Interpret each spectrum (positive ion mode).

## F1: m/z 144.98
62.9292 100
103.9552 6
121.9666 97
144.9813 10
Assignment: Reads as inorganic or metal-containing ion. Estimated probability 0.80. RT 0.0 min.

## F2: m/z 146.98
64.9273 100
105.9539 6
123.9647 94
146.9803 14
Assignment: Reads as inorganic or metal-containing ion. Estimated probability 0.80. RT 0.0 min.

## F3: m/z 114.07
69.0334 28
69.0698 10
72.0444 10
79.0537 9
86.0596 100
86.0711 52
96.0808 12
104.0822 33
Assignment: No annotation. RT 0.0 min.

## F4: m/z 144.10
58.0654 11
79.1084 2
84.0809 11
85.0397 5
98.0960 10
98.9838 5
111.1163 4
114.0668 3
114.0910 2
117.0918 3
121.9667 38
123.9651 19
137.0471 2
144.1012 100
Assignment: Fragments with one fitting formula: 114.0910 C6H12NO+, 98.0960 C6H12N+, 85.0397 C3H5N2O+. RT 0.1 min.

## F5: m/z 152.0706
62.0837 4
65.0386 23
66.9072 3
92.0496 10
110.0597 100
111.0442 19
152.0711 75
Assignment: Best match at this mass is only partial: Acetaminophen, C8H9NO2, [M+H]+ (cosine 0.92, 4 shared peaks). Fragments with one fitting formula: 111.0442 C6H7O2+, 110.0597 C6H8NO+, 92.0496 C6H6N+, 65.0386 C5H5+. RT 0.1 min.

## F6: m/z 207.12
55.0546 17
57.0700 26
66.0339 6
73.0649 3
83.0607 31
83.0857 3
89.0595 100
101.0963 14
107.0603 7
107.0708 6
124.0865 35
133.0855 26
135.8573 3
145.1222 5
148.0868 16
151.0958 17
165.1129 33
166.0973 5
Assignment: Fragments with one fitting formula: 124.0865 C6H10N3+, 83.0607 C4H7N2+, 66.0339 C4H4N+, 57.0700 C4H9+, 55.0546 C4H7+. RT 0.1 min.

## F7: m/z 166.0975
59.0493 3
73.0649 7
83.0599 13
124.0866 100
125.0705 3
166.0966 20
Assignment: Fragments with one fitting formula: 124.0866 C6H10N3+, 83.0599 C4H7N2+, 73.0649 C4H9O+. RT 0.4 min.

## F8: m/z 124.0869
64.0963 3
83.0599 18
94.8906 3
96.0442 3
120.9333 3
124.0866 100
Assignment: Fragments with one fitting formula: 83.0599 C4H7N2+. RT 0.7 min.

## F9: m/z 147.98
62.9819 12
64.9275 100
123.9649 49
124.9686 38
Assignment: Reads as inorganic or metal-containing ion. Estimated probability 0.80. RT 0.7 min.

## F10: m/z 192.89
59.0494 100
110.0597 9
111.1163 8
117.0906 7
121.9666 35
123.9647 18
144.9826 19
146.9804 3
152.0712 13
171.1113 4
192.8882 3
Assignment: Unassigned. RT 0.7 min.

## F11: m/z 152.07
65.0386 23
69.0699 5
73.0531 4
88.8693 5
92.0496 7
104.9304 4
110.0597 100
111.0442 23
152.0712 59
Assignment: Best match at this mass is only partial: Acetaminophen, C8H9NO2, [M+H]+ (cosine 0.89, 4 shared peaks). Fragments with one fitting formula: 111.0442 C6H7O2+, 110.0597 C6H8NO+, 92.0496 C6H6N+, 69.0699 C5H9+, 65.0386 C5H5+. RT 0.9 min.

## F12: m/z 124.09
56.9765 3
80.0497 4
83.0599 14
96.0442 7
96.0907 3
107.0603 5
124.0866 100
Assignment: Unassigned. RT 0.9 min.

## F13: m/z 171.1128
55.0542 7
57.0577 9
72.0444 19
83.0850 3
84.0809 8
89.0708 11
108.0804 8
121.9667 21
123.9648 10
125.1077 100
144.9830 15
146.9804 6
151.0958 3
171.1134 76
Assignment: Fragments with one fitting formula: 125.1077 C7H13N2+, 108.0804 C7H10N+, 89.0708 C3H9N2O+, 84.0809 C5H10N+, 72.0444 C3H6NO+, 55.0542 C4H7+. RT 1.1 min.

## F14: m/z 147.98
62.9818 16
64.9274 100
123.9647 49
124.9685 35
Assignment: Reads as inorganic or metal-containing ion. Estimated probability 0.80. RT 1.2 min.

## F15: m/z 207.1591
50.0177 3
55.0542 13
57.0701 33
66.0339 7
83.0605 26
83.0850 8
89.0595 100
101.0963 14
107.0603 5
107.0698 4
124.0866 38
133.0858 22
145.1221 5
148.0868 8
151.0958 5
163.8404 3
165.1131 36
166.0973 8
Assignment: Fragments with one fitting formula: 148.0868 C8H10N3+, 133.0858 C6H13O3+, 124.0866 C6H10N3+, 101.0963 C6H13O+, 89.0595 C4H9O2+, 83.0605 C4H7N2+, 66.0339 C4H4N+, 57.0701 C4H9+. Commonly read as 133.0858 (polyethylene glycol unit), 89.0595 (polyethylene glycol unit), though other structures fit. RT 1.3 min.

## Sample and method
Sample origin: Homo sapiens
Mass spectrometer: Q Exactive
Run details: material: urine; extract: chloroform/methanol/water (1:3:1); method: pHILIC, Q Exactive, positive mode MS/MS; clinical group: resistant hypertension patients; smoking: NonSmoker
Data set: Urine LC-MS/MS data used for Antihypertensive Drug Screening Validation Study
